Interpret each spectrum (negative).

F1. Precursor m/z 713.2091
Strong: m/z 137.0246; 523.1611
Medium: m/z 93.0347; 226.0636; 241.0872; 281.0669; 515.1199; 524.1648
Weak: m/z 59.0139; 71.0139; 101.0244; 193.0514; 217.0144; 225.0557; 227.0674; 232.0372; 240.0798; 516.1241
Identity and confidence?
Ion formula probably C35H37O16-. Collision energy 27.5.
Peak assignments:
  523.1611 C28H27O10-
  515.1199 C25H23O12-
  281.0669 C13H13O7-
  241.0872 C15H13O3-
  226.0636 C14H10O3-•
  225.0557 C14H9O3-
  137.0246 C7H5O3-
  101.0244 C4H5O3-
  93.0347 C6H5O-
  71.0139 C3H3O2-

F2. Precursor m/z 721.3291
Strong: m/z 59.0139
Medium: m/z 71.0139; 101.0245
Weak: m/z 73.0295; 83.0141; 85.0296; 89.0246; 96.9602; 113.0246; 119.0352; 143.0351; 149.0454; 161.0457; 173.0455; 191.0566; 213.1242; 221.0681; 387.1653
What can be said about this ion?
Ion formula probably C33H53O17-. Collision energy 27.5.
Peak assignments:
  221.0681 C8H13O7-
  191.0566 C7H11O6-
  161.0457 C6H9O5-
  149.0454 C5H9O5-
  119.0352 C4H7O4-
  113.0246 C5H5O3-
  101.0245 C4H5O3-
  89.0246 C3H5O3-
  83.0141 C4H3O2-
  73.0295 C3H5O2-
  71.0139 C3H3O2-
  59.0139 C2H3O2-

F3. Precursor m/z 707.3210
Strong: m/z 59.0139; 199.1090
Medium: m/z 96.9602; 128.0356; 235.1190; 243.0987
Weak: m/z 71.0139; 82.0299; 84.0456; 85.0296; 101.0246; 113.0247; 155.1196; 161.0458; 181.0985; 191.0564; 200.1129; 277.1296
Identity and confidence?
Low-mass fragments fit 155.1196 C8H15N2O-, 128.0356 C5H6NO3-, 101.0246 C4H5O3-, 85.0296 C4H5O2-, 82.0299 C4H4NO-, 71.0139 C3H3O2-, 59.0139 C2H3O2-. No formula scored well. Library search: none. Collision energy 27.5.

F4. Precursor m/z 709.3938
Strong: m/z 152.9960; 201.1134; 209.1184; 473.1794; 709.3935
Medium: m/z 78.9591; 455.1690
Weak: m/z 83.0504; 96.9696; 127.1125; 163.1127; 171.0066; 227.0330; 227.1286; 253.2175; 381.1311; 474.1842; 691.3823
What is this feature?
Ion formula probably C34H62O13P-. Collision energy 27.5.
Peak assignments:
  709.3935 C34H62O13P- precursor
  691.3823 C34H60O12P-
  473.1794 C18H34O12P-
  455.1690 C18H32O11P-
  253.2175 C16H29O2-
  227.1286 C12H19O4-
  227.0330 C6H12O7P-
  209.1184 C12H17O3-
  201.1134 C10H17O4-
  171.0066 C3H8O6P-
  163.1127 C11H15O-
  152.9960 C3H6O5P-
  127.1125 C8H15O-
  96.9696 H2O4P-
  83.0504 C5H7O-
  78.9591 O3P-

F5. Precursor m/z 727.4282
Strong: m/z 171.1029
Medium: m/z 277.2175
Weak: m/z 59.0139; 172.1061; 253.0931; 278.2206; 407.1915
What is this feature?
Low-mass fragments fit 171.1029 C9H15O3-, 59.0139 C2H3O2-. No formula scored well. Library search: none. Collision energy 27.5.

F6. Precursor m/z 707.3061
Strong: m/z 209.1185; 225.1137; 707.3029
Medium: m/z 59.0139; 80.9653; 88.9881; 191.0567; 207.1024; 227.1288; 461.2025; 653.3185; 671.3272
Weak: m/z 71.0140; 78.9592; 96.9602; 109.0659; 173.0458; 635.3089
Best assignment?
Low-mass fragments fit 173.0458 C7H9O5-, 109.0659 C7H9O-, 71.0140 C3H3O2-, 59.0139 C2H3O2-. No formula scored well. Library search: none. Collision energy 27.5.

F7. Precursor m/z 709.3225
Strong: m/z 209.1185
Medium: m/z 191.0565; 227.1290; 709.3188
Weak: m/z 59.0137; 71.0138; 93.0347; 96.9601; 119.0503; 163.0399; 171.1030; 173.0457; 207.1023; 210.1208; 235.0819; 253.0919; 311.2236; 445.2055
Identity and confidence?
A weak lead: MGDG 24:4;O4, C33H54O14, [M+Cl]-. Collision energy 27.5.
Peak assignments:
  709.3188 C33H54ClO14- precursor
  227.1290 C12H19O4-
  209.1185 C12H17O3-
  191.0565 C7H11O6-
  171.1030 C9H15O3-
  163.0399 C9H7O3-
  119.0503 C8H7O-
  93.0347 C6H5O-
  59.0137 C2H3O2-

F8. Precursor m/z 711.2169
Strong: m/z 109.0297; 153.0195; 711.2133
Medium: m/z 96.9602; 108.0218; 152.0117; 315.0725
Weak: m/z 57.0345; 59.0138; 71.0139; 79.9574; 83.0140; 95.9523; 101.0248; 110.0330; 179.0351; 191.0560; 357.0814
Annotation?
Low-mass fragments fit 109.0297 C6H5O2-, 59.0138 C2H3O2-. Tentative formulas, best first: C33H43O13S2-, score 0.14. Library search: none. Collision energy 27.5.

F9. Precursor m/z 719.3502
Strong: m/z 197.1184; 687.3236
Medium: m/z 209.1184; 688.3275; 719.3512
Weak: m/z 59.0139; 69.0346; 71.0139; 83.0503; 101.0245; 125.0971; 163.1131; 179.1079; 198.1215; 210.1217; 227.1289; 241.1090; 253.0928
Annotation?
Ion formula probably C34H55O16-. Collision energy 27.5.
Peak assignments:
  719.3512 C34H55O16- precursor
  687.3236 C33H51O15-
  241.1090 C12H17O5-
  209.1184 C12H17O3-
  197.1184 C11H17O3-
  179.1079 C11H15O2-
  163.1131 C11H15O-
  101.0245 C4H5O3-
  71.0139 C3H3O2-
  69.0346 C4H5O-
  59.0139 C2H3O2-

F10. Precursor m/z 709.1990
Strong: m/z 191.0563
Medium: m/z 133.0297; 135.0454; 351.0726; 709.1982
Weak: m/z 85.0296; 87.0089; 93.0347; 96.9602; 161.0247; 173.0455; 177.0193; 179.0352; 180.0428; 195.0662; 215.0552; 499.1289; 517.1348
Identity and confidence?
C32H37O18-; most likely C32H38O18 as [M-H]-. No structure assigned. Collision energy 27.5.
Peak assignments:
  709.1982 C32H37O18- precursor
  517.1348 C25H25O12-
  351.0726 C16H15O9-
  195.0662 C10H11O4-
  191.0563 C7H11O6-
  180.0428 C9H8O4-•
  179.0352 C9H7O4-
  177.0193 C9H5O4-
  173.0455 C7H9O5-
  161.0247 C9H5O3-
  135.0454 C8H7O2-
  133.0297 C8H5O2-
  93.0347 C6H5O-
  87.0089 C3H3O3-
  85.0296 C4H5O2-

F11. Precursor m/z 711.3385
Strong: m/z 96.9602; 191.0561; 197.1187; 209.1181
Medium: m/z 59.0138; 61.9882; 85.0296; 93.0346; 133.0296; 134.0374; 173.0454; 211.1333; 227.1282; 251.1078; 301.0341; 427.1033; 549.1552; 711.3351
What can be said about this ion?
Low-mass fragments fit 93.0346 C6H5O-, 85.0296 C4H5O2-, 59.0138 C2H3O2-. Commonly read as 93.0346 (phenolate), though other structures fit. No formula scored well. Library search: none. Collision energy 27.5.

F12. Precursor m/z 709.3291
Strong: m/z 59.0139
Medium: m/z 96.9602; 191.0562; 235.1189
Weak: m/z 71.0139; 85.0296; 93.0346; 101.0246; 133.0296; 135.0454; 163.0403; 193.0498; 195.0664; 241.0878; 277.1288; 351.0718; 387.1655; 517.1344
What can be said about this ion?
Ion formula probably C32H53O17-. Collision energy 27.5.
Peak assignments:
  241.0878 C15H13O3-
  235.1189 C10H19O6-
  195.0664 C10H11O4-
  191.0562 C7H11O6-
  163.0403 C9H7O3-
  135.0454 C8H7O2-
  133.0296 C8H5O2-
  101.0246 C4H5O3-
  93.0346 C6H5O-
  85.0296 C4H5O2-
  71.0139 C3H3O2-
  59.0139 C2H3O2-

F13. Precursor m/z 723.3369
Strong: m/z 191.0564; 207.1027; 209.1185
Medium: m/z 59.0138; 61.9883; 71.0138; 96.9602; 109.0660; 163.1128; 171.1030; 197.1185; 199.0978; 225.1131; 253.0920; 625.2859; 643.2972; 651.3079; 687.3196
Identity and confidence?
Low-mass fragments fit 171.1030 C9H15O3-, 163.1128 C11H15O-, 109.0660 C7H9O-, 71.0138 C3H3O2-, 59.0138 C2H3O2-. No formula scored well. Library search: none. Collision energy 27.5.

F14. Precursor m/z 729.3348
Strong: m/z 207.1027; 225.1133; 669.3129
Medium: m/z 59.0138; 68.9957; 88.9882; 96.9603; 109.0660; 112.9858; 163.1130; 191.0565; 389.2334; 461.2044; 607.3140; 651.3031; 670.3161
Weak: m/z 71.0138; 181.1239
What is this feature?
Ion formula probably C35H53O16-. Collision energy 27.5.
Peak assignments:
  669.3129 C33H49O14-
  651.3031 C33H47O13-
  607.3140 C32H47O11-
  461.2044 C21H33O11-
  389.2334 C23H33O5-
  225.1133 C12H17O4-
  207.1027 C12H15O3-
  191.0565 C7H11O6-
  181.1239 C11H17O2-
  163.1130 C11H15O-
  109.0660 C7H9O-
  88.9882 C2HO4-
  71.0138 C3H3O2-
  59.0138 C2H3O2-

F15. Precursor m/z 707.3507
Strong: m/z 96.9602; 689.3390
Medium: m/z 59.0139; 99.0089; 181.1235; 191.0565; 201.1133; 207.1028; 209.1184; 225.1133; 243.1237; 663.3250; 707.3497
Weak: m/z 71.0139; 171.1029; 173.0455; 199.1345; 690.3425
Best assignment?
Low-mass fragments fit 171.1029 C9H15O3-, 99.0089 C4H3O3-, 71.0139 C3H3O2-, 59.0139 C2H3O2-. No formula scored well. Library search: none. Collision energy 27.5.

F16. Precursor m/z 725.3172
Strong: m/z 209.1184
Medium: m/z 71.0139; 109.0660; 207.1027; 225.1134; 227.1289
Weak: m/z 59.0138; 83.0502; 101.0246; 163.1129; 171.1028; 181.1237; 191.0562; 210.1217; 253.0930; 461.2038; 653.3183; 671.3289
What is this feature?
Low-mass fragments fit 163.1129 C11H15O-, 109.0660 C7H9O-, 101.0246 C4H5O3-, 71.0139 C3H3O2-, 59.0138 C2H3O2-. Tentative formulas, best first: C39H49O13-, score 0.25. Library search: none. Collision energy 27.5.

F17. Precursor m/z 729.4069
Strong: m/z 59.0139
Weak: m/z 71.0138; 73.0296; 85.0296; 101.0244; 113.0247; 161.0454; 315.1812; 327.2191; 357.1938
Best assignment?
C37H61O14-; most likely C36H60O12 as [M+HCOO]-. No structure assigned. Collision energy 27.5.
Peak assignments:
  315.1812 C16H27O6-
  101.0244 C4H5O3-
  85.0296 C4H5O2-
  71.0138 C3H3O2-
  59.0139 C2H3O2-

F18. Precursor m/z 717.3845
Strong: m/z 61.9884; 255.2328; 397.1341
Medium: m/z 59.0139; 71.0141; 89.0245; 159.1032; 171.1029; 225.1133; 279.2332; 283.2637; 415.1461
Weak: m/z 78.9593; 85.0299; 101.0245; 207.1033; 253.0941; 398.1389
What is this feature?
Low-mass fragments fit 171.1029 C9H15O3-, 159.1032 C8H15O3-, 101.0245 C4H5O3-, 89.0245 C3H5O3-, 85.0299 C4H5O2-, 71.0141 C3H3O2-, 59.0139 C2H3O2-. Commonly read as 89.0245 (lactate), though other structures fit. No formula scored well. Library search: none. Collision energy 27.5.

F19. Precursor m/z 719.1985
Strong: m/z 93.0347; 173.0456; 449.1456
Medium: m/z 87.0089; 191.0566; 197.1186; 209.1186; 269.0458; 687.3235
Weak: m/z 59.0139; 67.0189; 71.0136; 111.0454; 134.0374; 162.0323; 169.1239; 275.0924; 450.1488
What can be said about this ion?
Ion formula probably C37H35O15-. Collision energy 27.5.
Peak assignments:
  449.1456 C22H25O10-
  275.0924 C15H15O5-
  269.0458 C15H9O5-
  209.1186 C12H17O3-
  197.1186 C11H17O3-
  191.0566 C7H11O6-
  173.0456 C7H9O5-
  169.1239 C10H17O2-
  111.0454 C6H7O2-
  93.0347 C6H5O-
  87.0089 C3H3O3-
  71.0136 C3H3O2-
  67.0189 C4H3O-
  59.0139 C2H3O2-

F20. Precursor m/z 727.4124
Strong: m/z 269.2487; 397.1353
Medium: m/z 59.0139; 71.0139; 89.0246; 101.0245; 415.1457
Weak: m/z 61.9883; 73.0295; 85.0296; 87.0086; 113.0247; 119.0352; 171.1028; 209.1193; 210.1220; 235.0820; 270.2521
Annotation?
Ion formula probably C34H63O16-. Collision energy 27.5.
Peak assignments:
  415.1457 C15H27O13-
  397.1353 C15H25O12-
  269.2487 C17H33O2-
  235.0820 C9H15O7-
  209.1193 C12H17O3-
  171.1028 C9H15O3-
  119.0352 C4H7O4-
  113.0247 C5H5O3-
  101.0245 C4H5O3-
  89.0246 C3H5O3-
  87.0086 C3H3O3-
  85.0296 C4H5O2-
  73.0295 C3H5O2-
  71.0139 C3H3O2-
  59.0139 C2H3O2-

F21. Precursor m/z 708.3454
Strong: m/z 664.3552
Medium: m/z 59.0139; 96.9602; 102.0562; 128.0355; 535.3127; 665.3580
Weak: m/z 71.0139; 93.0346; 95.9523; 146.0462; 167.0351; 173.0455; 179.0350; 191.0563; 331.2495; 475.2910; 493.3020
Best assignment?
Mass differences fit CO2 to 664.3552. Low-mass fragments fit 146.0462 C5H8NO4-, 128.0355 C5H6NO3-, 102.0562 C4H8NO2-, 93.0346 C6H5O-, 71.0139 C3H3O2-, 59.0139 C2H3O2-. No formula scored well. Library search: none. Collision energy 27.5.

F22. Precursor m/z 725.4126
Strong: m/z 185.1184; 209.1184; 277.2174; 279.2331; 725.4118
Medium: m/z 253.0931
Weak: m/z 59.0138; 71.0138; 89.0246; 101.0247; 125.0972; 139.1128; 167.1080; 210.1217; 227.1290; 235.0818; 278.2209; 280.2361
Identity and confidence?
Low-mass fragments fit 139.1128 C9H15O-, 101.0247 C4H5O3-, 71.0138 C3H3O2-, 59.0138 C2H3O2-. No formula scored well. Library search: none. Collision energy 27.5.

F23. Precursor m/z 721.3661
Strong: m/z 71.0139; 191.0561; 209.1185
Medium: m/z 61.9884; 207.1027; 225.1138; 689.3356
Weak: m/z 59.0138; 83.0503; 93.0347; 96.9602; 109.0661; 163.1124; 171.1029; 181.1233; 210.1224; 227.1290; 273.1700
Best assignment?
Low-mass fragments fit 171.1029 C9H15O3-, 109.0661 C7H9O-, 93.0347 C6H5O-, 83.0503 C5H7O-, 71.0139 C3H3O2-, 59.0138 C2H3O2-. No formula scored well. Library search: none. Collision energy 27.5.

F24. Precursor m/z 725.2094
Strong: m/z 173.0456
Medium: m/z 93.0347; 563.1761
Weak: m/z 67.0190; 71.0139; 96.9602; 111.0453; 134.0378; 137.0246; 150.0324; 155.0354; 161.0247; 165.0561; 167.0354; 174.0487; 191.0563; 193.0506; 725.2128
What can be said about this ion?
C36H37O16-; most likely C36H38O16 as [M-H]-. No structure assigned. Collision energy 27.5.
Peak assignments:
  725.2128 C36H37O16- precursor
  193.0506 C10H9O4-
  191.0563 C7H11O6-
  173.0456 C7H9O5-
  165.0561 C9H9O3-
  161.0247 C9H5O3-
  155.0354 C7H7O4-
  137.0246 C7H5O3-
  111.0453 C6H7O2-
  93.0347 C6H5O-
  71.0139 C3H3O2-
  67.0190 C4H3O-

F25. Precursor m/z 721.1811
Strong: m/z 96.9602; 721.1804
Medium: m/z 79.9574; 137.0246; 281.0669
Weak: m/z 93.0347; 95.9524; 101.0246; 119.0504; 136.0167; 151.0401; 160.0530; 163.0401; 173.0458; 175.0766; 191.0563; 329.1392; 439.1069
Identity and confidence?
Low-mass fragments fit 93.0347 C6H5O-. Tentative formulas, best first: C33H37O16S-, score 0.11. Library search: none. Collision energy 27.5.

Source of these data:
Species named by the depositors: Juncus setchuensis
MS platform: Q Exactive
Data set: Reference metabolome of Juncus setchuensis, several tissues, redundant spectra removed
